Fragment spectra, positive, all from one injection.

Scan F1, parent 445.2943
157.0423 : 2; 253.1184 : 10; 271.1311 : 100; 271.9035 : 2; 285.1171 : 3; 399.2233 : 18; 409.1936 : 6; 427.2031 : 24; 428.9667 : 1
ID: Composition C27H41O5+; not identified further. A better scan would help confirm this. It comes off at 218 s.

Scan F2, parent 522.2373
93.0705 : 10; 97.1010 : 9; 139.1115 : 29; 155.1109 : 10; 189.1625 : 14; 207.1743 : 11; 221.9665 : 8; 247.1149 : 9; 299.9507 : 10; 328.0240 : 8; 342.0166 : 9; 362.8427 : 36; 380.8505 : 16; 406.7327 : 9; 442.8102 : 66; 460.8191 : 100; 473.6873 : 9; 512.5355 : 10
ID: By mass alone: 139.1115 C9H15O+, 97.1010 C7H13+, 93.0705 C7H9+. Formula: undetermined. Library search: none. It comes off at 312 s.

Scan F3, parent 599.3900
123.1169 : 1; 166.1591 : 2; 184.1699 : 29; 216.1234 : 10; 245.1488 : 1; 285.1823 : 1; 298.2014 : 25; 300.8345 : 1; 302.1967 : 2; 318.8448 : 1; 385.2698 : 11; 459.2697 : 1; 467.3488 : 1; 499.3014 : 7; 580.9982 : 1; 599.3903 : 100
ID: Formula candidates: C31H55N2O9+, score 0.73. Assuming C31H55N2O9+: main product ions: 499.3014 C25H43N2O8+, 459.2697 C22H39N2O8+, 385.2698 C20H37N2O5+, 302.1967 C15H28NO5+, 298.2014 C16H28NO4+, 216.1234 C10H18NO4+, 184.1699 C11H22NO+, 166.1591 C11H20N+, 123.1169 C9H15+. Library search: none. It comes off at 278 s.

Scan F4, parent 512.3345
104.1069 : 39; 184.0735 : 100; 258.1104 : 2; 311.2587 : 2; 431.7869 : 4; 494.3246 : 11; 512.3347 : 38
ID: Tentatively the lipid LPC 16:0;O (C24H50NO8P, [M+H]+). Confidence 0.99. It comes off at 221 s.
Fragment ions: 512.3347 C24H51NO8P+ precursor; 494.3246 C24H49NO7P+ loss of H2O; 184.0735 C5H15NO4P+; 104.1069 C5H14NO+

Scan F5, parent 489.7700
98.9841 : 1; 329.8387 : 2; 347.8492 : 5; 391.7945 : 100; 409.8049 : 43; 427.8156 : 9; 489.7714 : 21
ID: Likely inorganic or metal-containing ion. Confidence 0.80. It comes off at 204 s.

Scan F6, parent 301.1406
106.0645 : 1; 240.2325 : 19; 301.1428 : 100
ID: Composition C16H22NaO4+; not identified further. This ion alone may not settle the call. It comes off at 283 s.

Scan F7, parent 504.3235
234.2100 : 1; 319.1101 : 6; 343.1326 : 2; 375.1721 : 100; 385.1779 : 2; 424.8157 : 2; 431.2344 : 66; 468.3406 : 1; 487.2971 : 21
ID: Tentative composition C29H47NO4P+. Confidence 0.59. It comes off at 318 s.
Chance of each structure for C29H43O4P [M+NH4]+: CC(C)(C)c1cc2c(c(C(C)(C)C)c1)OP(=O)(O)Oc1c(cc(C(C)(C)C)cc1C(C)(C)C)C2 (0.47); other (0.53)
Fragment ions: 487.2971 C29H44O4P+ loss of NH3; 431.2344 C25H36O4P+ loss of C4H11N; 375.1721 C21H28O4P+; 319.1101 C17H20O4P+

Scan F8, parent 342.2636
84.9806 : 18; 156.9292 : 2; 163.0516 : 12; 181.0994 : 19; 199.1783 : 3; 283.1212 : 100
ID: Composition C19H36NO4+; not identified further. A better scan would help confirm this. Some main peaks are unassigned, so the spectrum may be mixed. It comes off at 223 s.

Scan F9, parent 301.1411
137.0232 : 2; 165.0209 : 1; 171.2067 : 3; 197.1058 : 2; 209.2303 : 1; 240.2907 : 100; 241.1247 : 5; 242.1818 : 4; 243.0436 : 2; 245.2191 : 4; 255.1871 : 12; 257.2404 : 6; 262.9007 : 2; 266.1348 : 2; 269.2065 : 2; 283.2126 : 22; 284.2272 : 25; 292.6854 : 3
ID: Tentative composition C16H22NaO4+. A better scan would help confirm this. Some main peaks are unassigned, so the spectrum may be mixed. It comes off at 171 s.

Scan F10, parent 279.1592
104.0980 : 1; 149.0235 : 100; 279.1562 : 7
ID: C16H23O4+; most likely C16H22O4 as [M+H]+. No structure assigned. Likely class: Benzene and substituted derivatives. Confidence 0.77. It comes off at 175 s.
Chance of each structure for C16H22O4 [M+H]+: Dibutyl phthalate, CCCCOC(=O)c1ccccc1C(=O)OCCCC (0.27); Diisobutyl phthalate, CC(C)COC(=O)c1ccccc1C(=O)OCC(C)C (0.05); Octyl hydrogen phthalate, CCCCCCCCOC(=O)c1ccccc1C(=O)O (0.04); other (0.64)
Fragment ions: 279.1562 C16H23O4+ precursor; 149.0235 C8H5O3+

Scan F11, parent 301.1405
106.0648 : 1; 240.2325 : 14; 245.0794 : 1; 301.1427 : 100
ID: Tentative composition C16H22NaO4+. It comes off at 296 s.

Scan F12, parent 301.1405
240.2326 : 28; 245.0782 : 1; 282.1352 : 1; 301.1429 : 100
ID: Tentative composition C16H22NaO4+. It comes off at 246 s.

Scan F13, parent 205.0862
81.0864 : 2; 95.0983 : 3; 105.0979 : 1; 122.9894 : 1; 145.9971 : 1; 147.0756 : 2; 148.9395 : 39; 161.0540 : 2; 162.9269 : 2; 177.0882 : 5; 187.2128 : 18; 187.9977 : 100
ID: Likely inorganic or metal-containing ion. A better scan would help confirm this. Confidence 0.78. It comes off at 157 s.

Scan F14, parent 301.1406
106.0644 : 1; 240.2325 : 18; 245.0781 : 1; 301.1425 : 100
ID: Tentative composition C16H22NaO4+. It comes off at 306 s.

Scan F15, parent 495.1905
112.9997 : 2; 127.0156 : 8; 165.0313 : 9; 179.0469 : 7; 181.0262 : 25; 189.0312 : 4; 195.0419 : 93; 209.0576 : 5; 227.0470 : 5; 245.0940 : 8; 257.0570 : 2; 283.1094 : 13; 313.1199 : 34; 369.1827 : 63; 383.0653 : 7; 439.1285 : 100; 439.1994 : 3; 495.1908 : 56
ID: Losses from the precursor: C4H8 to 439.1285. Formula candidates: C21H37O9P2+, score 0.84. The first would be C21H36O9P2 as [M+H]+. Assuming C21H37O9P2+: fragment formulas: 439.1285 C17H29O9P2+, 383.0653 C13H21O9P2+, 369.1827 C19H30O5P+, 313.1199 C15H22O5P+, 283.1094 C14H20O4P+, 245.0940 C11H18O4P+, 227.0470 C10H12O4P+, 209.0576 C7H14O5P+, 195.0419 C6H12O5P+, 181.0262 C5H10O5P+, 179.0469 C6H12O4P+, 165.0313 C5H10O4P+, 127.0156 C2H8O4P+. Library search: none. It comes off at 279 s.

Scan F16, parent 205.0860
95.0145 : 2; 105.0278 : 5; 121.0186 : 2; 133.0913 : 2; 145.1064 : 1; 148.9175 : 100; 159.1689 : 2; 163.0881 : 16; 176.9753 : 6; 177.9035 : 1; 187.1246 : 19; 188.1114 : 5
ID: Tentative composition C12H13O3+. A better scan would help confirm this. Some main peaks are unassigned, so the spectrum may be mixed. It comes off at 179 s.

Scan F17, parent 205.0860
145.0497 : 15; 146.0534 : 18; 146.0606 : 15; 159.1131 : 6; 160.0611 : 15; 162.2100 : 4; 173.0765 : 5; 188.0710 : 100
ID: Tentative composition C12H13O3+. Possibly formed in the source. It comes off at 147 s.

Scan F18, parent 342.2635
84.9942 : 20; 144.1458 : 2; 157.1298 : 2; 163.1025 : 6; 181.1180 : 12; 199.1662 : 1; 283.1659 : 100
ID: Tentative composition C19H36NO4+. A better scan would help confirm this. Some main peaks are unassigned, so the spectrum may be mixed. It comes off at 232 s.

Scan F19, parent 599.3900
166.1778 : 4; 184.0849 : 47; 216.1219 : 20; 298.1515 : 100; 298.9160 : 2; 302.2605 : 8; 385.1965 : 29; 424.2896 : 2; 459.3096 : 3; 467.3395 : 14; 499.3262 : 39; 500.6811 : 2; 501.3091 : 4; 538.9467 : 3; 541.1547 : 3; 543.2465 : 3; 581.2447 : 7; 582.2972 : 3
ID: Formula candidates: C31H55N2O9+, score 0.23. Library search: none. It comes off at 279 s.

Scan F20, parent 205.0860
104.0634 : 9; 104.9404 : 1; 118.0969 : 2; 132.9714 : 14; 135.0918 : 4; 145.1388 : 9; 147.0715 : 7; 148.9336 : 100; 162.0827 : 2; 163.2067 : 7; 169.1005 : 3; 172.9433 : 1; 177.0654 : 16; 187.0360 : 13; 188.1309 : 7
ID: Tentative composition C12H13O3+. A better scan would help confirm this. Some main peaks are unassigned, so the spectrum may be mixed. It comes off at 189 s.

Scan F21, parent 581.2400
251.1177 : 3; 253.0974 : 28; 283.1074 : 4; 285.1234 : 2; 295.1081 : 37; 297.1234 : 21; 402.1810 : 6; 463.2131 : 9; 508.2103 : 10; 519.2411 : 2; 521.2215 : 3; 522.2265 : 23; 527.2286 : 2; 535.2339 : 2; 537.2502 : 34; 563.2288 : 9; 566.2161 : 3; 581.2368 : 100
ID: C33H33N4O6+; most likely C33H32N4O6 as [M+H]+. No structure assigned. Likely class: Tetrapyrroles and derivatives. Confidence 0.75. It comes off at 148 s.
Fragment ions: 581.2368 C33H33N4O6+ precursor; 563.2288 C33H31N4O5+ loss of H2O; 537.2502 C32H33N4O4+ loss of CO2; 535.2339 C32H31N4O4+ loss of CH2O2; 527.2286 C30H31N4O5+ loss of C3H2O; 519.2411 C32H31N4O3+ loss of CH2O3; 508.2103 C30H28N4O4+•; 402.1810 C24H24N3O3+; 297.1234 C17H17N2O3+; 295.1081 C17H15N2O3+; 285.1234 C16H17N2O3+; 283.1074 C16H15N2O3+; 253.0974 C15H13N2O2+; 251.1177 C16H15N2O+

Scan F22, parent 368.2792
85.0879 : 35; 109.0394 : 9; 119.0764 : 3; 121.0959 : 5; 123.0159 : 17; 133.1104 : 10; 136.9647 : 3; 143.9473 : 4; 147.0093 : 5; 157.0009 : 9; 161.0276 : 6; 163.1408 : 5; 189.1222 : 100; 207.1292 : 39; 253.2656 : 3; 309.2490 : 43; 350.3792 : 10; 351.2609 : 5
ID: Tentative composition C21H38NO4+. Some main peaks are unassigned, so the spectrum may be mixed. It comes off at 251 s.

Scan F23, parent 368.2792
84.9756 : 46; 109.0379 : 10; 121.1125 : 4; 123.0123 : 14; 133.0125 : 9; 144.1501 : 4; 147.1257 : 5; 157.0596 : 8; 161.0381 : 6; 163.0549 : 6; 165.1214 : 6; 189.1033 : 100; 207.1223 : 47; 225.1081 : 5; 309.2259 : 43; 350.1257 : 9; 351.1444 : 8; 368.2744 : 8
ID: Tentative composition C21H38NO4+. A better scan would help confirm this. Some main peaks are unassigned, so the spectrum may be mixed. It comes off at 259 s.

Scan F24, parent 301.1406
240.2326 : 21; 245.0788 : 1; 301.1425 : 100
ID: Tentative composition C16H22NaO4+. This ion alone may not settle the call. It comes off at 317 s.

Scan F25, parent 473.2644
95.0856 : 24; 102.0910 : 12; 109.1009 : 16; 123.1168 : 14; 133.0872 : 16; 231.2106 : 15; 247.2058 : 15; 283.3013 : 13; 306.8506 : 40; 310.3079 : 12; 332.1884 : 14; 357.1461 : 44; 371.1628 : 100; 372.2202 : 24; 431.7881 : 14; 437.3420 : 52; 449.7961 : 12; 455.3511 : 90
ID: By mass alone: 123.1168 C9H15+, 109.1009 C8H13+, 102.0910 C5H12NO+, 95.0856 C7H11+. Formula: undetermined. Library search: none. It comes off at 261 s.

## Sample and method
Source: Homo sapiens
Acquired on: LTQ Velos ETD
Preparation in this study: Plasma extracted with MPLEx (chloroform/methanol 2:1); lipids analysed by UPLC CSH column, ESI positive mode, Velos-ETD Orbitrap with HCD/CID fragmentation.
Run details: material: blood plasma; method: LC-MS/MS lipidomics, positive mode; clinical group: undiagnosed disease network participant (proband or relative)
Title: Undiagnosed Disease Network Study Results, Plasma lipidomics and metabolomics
